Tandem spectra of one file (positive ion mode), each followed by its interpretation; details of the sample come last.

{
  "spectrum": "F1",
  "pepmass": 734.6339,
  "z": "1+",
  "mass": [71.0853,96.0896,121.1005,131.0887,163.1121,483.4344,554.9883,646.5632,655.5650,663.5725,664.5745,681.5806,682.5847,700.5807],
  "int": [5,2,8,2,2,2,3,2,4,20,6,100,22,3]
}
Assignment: Tentative composition C45H84NO6+. RT = 265 s.
Peak formulas, by exact mass: m/z 71.0853 C5H11+ | m/z 121.1005 C9H13+ | m/z 655.5650 C43H75O4+ | m/z 681.5806 C45H77O4+

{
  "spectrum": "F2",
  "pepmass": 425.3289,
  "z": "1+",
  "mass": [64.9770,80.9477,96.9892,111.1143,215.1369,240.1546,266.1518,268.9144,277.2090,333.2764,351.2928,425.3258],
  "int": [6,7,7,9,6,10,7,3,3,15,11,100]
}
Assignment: Tentative composition C25H45O5+. A better scan would help confirm this. RT = 267 s

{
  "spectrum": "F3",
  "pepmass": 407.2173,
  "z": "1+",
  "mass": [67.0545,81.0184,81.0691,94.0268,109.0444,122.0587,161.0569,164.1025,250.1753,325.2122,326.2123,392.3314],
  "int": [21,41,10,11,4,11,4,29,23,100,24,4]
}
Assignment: By mass alone: 81.0691 C6H9+, 67.0545 C5H7+. RT = 265 s

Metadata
Instrument: 6560 Q-TOF LC/MS
Study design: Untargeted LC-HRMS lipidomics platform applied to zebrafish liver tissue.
Run type: pooled QC
Title: Lipidomics of zebrafish liver tissues
Accession: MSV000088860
